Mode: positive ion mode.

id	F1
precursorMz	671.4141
(473.277 100)
(263.140 36) C14H19N2O3+
(474.279 25)
(376.223 20)
(245.129 12) C14H17N2O2+
(217.133 11) C13H17N2O+
(169.134 10) C9H17N2O+
(310.213 9)
(279.170 8) C15H23N2O3+
(197.129 7) C10H17N2O2+
(360.193 6)
(213.160 6) C11H21N2O2+
(264.142 6)
(120.081 5) C8H10N+
(195.114 5) C10H15N2O2+
(126.055 4) C6H8NO2+
(342.182 4)
(185.166 4) C10H21N2O+
(199.144 4) C10H19N2O2+
(377.227 4)
(475.281 4)
(171.150 4)
(459.260 4)
(361.194 2)
(409.281 2)
(246.131 2)
(167.118 2)
(381.287 2)
(311.215 2)
(98.061 2)
(280.174 2)
(296.197 1)
(214.164 1)
(343.185 1)
(170.136 1)
(229.155 1)
-> Tentatively CC(C)CC(NC(=O)C(Cc1ccccc1)NC(=O)C1CCCN1C(=O)C1CCCN1C(=O)C(NC(=O)C(N)C(C)C)C(C)C)C(=O)O or a related isomer (C35H54N6O7, [M+H]+). Class: Polypeptides. Estimated probability 0.57. It comes off at 4.1 min.
Ranked candidates for C35H54N6O7 [M+H]+: CC(C)CC(NC(=O)C(Cc1ccccc1)NC(=O)C1CCCN1C(=O)C1CCCN1C(=O)C(NC(=O)C(N)C(C)C)C(C)C)C(=O)O: 57% | CCC(C)C(NC(=O)C(Cc1ccccc1)NC(=O)C1CCCN1C(=O)C1CCCN1C(=O)C(NC(=O)C(N)C(C)C)C(C)C)C(=O)O (in silico): 5% | none of these: 38%

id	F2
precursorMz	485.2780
(211.181 100) C12H23N2O+
(229.134 85) C14H17N2O+
(243.150 84) C15H19N2O+
(112.113 71) C7H14N+
(158.061 57) C10H8NO+
(324.207 43) C20H26N3O+ loss of C6H11NO4
(239.176 32) C13H23N2O2+
(338.208 31)
(342.219 31)
(130.066 22) C9H8N+
(116.072 19) C5H10NO2+
(244.153 17)
(230.138 15)
(98.098 14) C6H12N+
(212.185 13)
(467.265 12) C26H35N4O4+ loss of H2O
(211.123 12) C14H15N2+
(257.130 10)
(255.172 9)
(325.211 9)
(169.076 8) C11H9N2+
(195.150 8) C11H19N2O+
(223.146 8)
(132.046 8) C8H6NO+
(113.116 8)
(343.224 7)
(212.107 7) C14H14NO+
(183.187 6) C11H23N2+
(339.212 6)
(159.063 6)
(185.164 6) C10H21N2O+
(170.060 6) C11H8NO+
(240.178 6)
(226.122 5) C15H16NO+
(140.141 5) C9H18N+
(352.205 5) C21H26N3O2+ loss of C5H11NO3
-> Ion C26H37N4O5+, likely [M+H]+ of C26H36N4O5; structure open. Estimated probability 0.88. It comes off at 4.5 min.

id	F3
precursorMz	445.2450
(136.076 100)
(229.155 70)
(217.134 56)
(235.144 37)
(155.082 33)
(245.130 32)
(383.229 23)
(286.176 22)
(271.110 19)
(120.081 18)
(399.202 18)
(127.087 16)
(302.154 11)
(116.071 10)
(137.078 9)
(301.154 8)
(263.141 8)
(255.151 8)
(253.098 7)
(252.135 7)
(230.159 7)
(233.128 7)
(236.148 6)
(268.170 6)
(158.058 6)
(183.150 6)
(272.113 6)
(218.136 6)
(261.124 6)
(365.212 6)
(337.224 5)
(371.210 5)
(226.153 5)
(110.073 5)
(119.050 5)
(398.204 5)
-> Formula candidates: C23H33N4O5+ 0.09. Precursor loses C2H6O to 399.202. Low-mass fragments fit 116.071 C5H10NO2+. It comes off at 4.1 min.

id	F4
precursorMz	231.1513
(144.081 100) C10H10N+ loss of C4H9NO
(110.073 18)
(115.055 15) C9H7+ loss of C5H12N2O
(117.074 13)
(143.074 13)
(213.103 13)
(217.159 13)
(82.070 12)
(169.082 12)
(93.061 11)
(158.118 11)
(96.048 10)
(131.110 10)
(131.087 10) C10H11+ loss of C4H8N2O
(166.923 10)
(140.043 9)
(201.141 8) C13H17N2+ loss of CH2O
(107.086 8) C8H11+ loss of C6H8N2O
(128.039 8)
(105.894 8)
(125.050 8)
(178.162 8)
(159.120 7)
(134.095 7) C9H12N+ loss of C5H7NO
(115.013 7)
(108.051 7)
(129.072 7)
(145.103 7) C11H13+ loss of C3H6N2O
(164.042 7)
(206.170 7)
(173.097 7) C12H13O+ loss of C2H6N2
(136.014 7)
(160.114 7)
(183.089 7)
(194.072 7)
(214.059 7)
-> Tentative composition C14H19N2O+. Class: Indoles and derivatives. Estimated probability 0.59. It comes off at 4.5 min.
Ranked candidates for C14H18N2O [M+H]+: tryptamine-C4:0, CCCC(=O)NCCc1c[nH]c2ccccc12: 14% | N-[2-(1H-indol-3-yl)ethyl]-2-methylpropanamide, CC(C)C(=O)NCCc1c[nH]c2ccccc12: 8% | none of these: 78%

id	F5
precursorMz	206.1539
(105.070 100) C8H9+ loss of C5H11NO
(106.073 23)
(103.055 22) C8H7+ loss of C5H13NO
(182.085 7)
(181.081 5)
(79.055 5) C6H7+ loss of C7H13NO
(84.086 3)
(94.028 3)
(93.045 3)
(186.090 3)
(131.975 3)
(154.064 3)
(185.067 3)
(141.043 3)
(84.046 3)
(136.027 3)
(149.106 3)
(162.058 3)
(98.095 3)
(150.108 3)
(104.979 3)
(110.101 3)
(71.898 3)
(192.167 3)
(101.970 2)
(107.085 2)
(113.034 2)
(156.080 2)
(160.075 2)
(95.087 2)
(188.069 2)
(82.053 2)
(172.043 2)
(151.035 2)
(143.068 2)
(149.024 2)
-> The ion is C13H20NO+. A better scan would help confirm this. Estimated probability 0.98. It comes off at 4.0 min.

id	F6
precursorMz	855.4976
(360.192 100)
(397.245 34)
(496.314 32)
(263.139 22)
(855.497 18) precursor
(361.195 18)
(298.176 14)
(197.129 11) C10H17N2O2+
(497.317 8)
(296.197 7) C15H26N3O3+
(398.247 6)
(459.260 6)
(369.250 6)
(274.092 5)
(468.317 5)
(478.302 5)
(299.179 5)
(395.265 4)
(199.109 4)
(362.198 4)
(264.142 3)
(169.133 3)
(229.156 3)
(195.113 3)
(593.366 3)
(469.322 3)
(379.233 2)
(198.131 2)
(280.165 2)
(199.145 2)
(479.305 2)
(292.102 2)
(498.317 2)
(245.129 2)
(171.114 2)
(197.043 2)
-> Tentatively CC(C)C(NC(=O)C(NC(=O)C1CCCN1C(=O)C(N)C(C)O)C(C)C)C(=O)NC(C(=O)N1CCCC1C(=O)N1CCCC1C(=O)NC(Cc1ccccc1)C(=O)O)C(C)C or a related isomer (C43H66N8O10, [M+H]+). Class: Polypeptides. Estimated probability 0.61. It comes off at 4.0 min.
Ranked candidates for C43H66N8O10 [M+H]+: CC(C)C(NC(=O)C(NC(=O)C1CCCN1C(=O)C(N)C(C)O)C(C)C)C(=O)NC(C(=O)N1CCCC1C(=O)N1CCCC1C(=O)NC(Cc1ccccc1)C(=O)O)C(C)C: 61% | none of these: 39%

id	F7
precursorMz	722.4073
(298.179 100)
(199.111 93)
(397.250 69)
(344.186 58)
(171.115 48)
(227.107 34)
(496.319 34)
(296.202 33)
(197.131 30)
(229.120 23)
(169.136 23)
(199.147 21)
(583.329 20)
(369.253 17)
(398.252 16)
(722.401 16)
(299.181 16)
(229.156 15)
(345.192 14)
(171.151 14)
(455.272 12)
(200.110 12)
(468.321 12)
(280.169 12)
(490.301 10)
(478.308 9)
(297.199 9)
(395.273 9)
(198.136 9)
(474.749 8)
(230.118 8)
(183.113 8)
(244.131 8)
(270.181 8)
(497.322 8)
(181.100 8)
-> Formula candidates: C45H56NO7+ 0.09. It comes off at 4.3 min.

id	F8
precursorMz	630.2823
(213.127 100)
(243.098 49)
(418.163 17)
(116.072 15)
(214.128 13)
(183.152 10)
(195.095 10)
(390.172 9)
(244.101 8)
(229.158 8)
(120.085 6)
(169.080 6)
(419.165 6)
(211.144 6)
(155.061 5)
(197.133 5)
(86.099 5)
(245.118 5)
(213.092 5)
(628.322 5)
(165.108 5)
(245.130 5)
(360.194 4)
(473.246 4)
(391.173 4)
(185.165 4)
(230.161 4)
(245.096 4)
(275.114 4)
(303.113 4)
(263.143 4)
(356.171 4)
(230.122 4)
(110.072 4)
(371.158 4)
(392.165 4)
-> Low-mass fragments fit 116.072 C5H10NO2+. It comes off at 4.4 min.

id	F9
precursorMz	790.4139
(383.228 100)
(790.412 79) precursor
(229.155 79) C11H21N2O3+
(261.122 27)
(384.234 25)
(286.176 23)
(120.081 20) C8H10N+
(244.128 19)
(233.127 17) C13H17N2O2+
(530.298 15)
(136.076 14) C8H10NO+
(263.139 14) C14H19N2O3+
(155.081 14) C7H11N2O2+
(326.209 13)
(245.127 13)
(217.132 12)
(230.157 12)
(408.190 12)
(116.070 10) C5H10NO2+
(230.113 10)
(147.077 9) C5H11N2O3+
(558.294 9)
(183.150 9) C10H19N2O+
(390.178 8)
(562.266 8)
(169.133 8) C9H17N2O+
(505.244 8)
(337.222 8)
(211.143 8)
(360.191 7)
(86.096 7) C5H12N+
(213.126 7)
(365.219 7)
(415.215 7)
(270.142 6)
(159.089 6)
-> Tentatively CCC(C)C(NC(=O)C1CCCN1C(=O)CNC(=O)C1CCCN1C(=O)C(Cc1ccccc1)NC(=O)C1CCCN1C(=O)C(N)Cc1ccc(O)cc1)C(=O)O or a related isomer (C41H55N7O9, [M+H]+). Estimated probability 0.52. It comes off at 4.0 min.
Ranked candidates for C41H55N7O9 [M+H]+: CCC(C)C(NC(=O)C1CCCN1C(=O)CNC(=O)C1CCCN1C(=O)C(Cc1ccccc1)NC(=O)C1CCCN1C(=O)C(N)Cc1ccc(O)cc1)C(=O)O: 40% | CC(C)CC(NC(=O)C1CCCN1C(=O)CNC(=O)C1CCCN1C(=O)C(Cc1ccccc1)NC(=O)C1CCCN1C(=O)C(N)Cc1ccc(O)cc1)C(=O)O (in silico): 4% | none of these: 56%

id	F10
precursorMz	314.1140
(167.061 100) C11H7N2+ loss of C5H9NO4
(185.072 95) C11H9N2O+ loss of C5H7NO3
(213.066 31) C12H9N2O2+ loss of C4H7NO2
(268.109 21) C15H14N3O2+ loss of CH2O2
(250.098 15) C15H12N3O+ loss of CH2O2 + H2O
(195.056 15) C12H7N2O+ loss of C4H9NO3
(186.075 15)
(168.064 13)
(140.049 9) C10H6N+ loss of C6H10N2O4
(296.103 4)
(214.069 3)
(314.112 3) precursor
(196.059 2)
(251.103 2)
(271.151 2)
(252.116 2)
(194.069 2)
(269.113 2)
(181.075 2)
(252.073 1)
(209.069 1)
(169.071 1)
(187.076 1)
(234.100 1)
(297.106 1)
-> Tentatively CC(O)C(NC(=O)c1cc2c(cn1)[nH]c1ccccc12)C(=O)O (C16H15N3O4, [M+H]+). Estimated probability 0.61. It comes off at 4.6 min.
Ranked candidates for C16H15N3O4 [M+H]+: CC(O)C(NC(=O)c1cc2c(cn1)[nH]c1ccccc12)C(=O)O: 61% | CC(O)C(NC(=O)c1nccc2c1[nH]c1ccccc12)C(=O)O (in silico): 4% | none of these: 35%

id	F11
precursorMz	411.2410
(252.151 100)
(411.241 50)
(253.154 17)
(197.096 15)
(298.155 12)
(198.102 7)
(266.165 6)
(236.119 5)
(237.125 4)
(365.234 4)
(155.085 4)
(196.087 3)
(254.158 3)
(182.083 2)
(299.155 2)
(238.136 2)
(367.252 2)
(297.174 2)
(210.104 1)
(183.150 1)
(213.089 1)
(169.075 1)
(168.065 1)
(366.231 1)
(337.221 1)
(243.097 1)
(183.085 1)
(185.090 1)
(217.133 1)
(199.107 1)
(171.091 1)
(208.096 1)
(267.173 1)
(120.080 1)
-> Formula candidates: C23H31N4O3+ 0.18; C20H35N4O3S+ 0.16. It comes off at 4.5 min.

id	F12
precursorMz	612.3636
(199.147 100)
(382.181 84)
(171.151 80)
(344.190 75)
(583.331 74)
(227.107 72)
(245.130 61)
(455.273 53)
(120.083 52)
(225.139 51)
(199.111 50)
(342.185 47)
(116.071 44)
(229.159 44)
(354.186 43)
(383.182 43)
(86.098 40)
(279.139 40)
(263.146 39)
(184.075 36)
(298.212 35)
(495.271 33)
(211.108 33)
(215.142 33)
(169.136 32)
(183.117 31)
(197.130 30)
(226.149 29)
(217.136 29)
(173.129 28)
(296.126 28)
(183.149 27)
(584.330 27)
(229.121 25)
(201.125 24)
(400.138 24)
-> Precursor loses C2H4 to 584.330. Low-mass fragments fit 171.151 C9H19N2O+, 116.071 C5H10NO2+, 86.098 C5H12N+. It comes off at 4.3 min.

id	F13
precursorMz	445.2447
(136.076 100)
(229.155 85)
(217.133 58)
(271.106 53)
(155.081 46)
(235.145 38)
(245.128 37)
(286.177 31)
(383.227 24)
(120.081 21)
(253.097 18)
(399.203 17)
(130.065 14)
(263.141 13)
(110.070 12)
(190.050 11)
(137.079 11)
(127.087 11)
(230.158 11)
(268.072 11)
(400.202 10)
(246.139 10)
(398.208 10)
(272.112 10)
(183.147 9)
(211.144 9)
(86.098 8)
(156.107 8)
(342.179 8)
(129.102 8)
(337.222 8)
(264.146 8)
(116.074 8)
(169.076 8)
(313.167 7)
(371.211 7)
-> Formula candidates: C23H33N4O5+ 0.10. Precursor loses C2H6O to 399.203. Low-mass fragments fit 86.098 C5H12N+. It comes off at 4.1 min.

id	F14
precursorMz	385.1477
(385.147 100) precursor
(281.100 64)
(299.110 62)
(213.073 51)
(195.063 38)
(300.114 10)
(255.111 7)
(367.168 5)
(224.119 5)
(146.060 5)
(116.071 5)
(214.080 4)
(196.068 4)
(383.208 4)
(228.079 4)
(282.103 4)
(120.082 3)
(211.047 3) C6H11O8+ loss of C10H15NaO
(256.073 3)
(155.046 3)
(311.104 3)
(130.064 3)
(238.060 3)
(215.120 3)
(84.080 3)
(243.115 3)
(294.087 2)
(283.108 2)
(383.096 2)
(169.079 2)
(199.091 2)
(298.179 2)
(126.090 2)
(182.085 2)
(211.146 2)
(271.104 2)
-> [M+Na]+ of C16H26O9, probably CC(O)CC(=O)OC(C)CC(=O)OC(C)CC(=O)OC(C)CC(=O)O. Class: Carboxylic acids and derivatives. Estimated probability 0.75. It comes off at 4.1 min.
Ranked candidates for C16H26O9 [M+Na]+: CC(O)CC(=O)OC(C)CC(=O)OC(C)CC(=O)OC(C)CC(=O)O: 75% | none of these: 25%

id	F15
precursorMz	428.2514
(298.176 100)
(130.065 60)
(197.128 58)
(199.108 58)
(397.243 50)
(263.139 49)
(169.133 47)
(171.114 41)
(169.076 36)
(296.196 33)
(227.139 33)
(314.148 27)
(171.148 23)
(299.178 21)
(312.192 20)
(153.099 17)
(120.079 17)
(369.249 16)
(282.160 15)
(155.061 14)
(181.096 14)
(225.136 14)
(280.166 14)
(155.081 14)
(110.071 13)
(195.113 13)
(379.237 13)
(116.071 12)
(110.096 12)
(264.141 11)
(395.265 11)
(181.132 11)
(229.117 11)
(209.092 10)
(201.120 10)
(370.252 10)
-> Low-mass fragments fit 116.071 C5H10NO2+. It comes off at 4.0 min.

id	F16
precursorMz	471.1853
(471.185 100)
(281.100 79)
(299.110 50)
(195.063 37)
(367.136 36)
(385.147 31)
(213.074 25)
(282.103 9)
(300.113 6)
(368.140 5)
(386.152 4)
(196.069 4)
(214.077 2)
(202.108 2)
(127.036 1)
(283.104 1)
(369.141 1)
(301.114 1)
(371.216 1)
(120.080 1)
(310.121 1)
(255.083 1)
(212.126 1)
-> [M+Na]+ of C20H32O11, probably CC(O)CC(=O)OC(C)CC(=O)OC(C)CC(=O)OC(C)CC(=O)OC(C)CC(=O)O. Class: Carboxylic acids and derivatives. Estimated probability 0.78. It comes off at 4.6 min.
Ranked candidates for C20H32O11 [M+Na]+: CC(O)CC(=O)OC(C)CC(=O)OC(C)CC(=O)OC(C)CC(=O)OC(C)CC(=O)O: 78% | none of these: 22%

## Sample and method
Source given for the study: environmental samples
Instrument: maXis
Preparation in this study: C18 reversed-phase UHPLC on a Bruker maXis Impact, positive polarity LC-MS/MS.
Sample: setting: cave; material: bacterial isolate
Data set: Cave Bacteria Metabolic Profiling
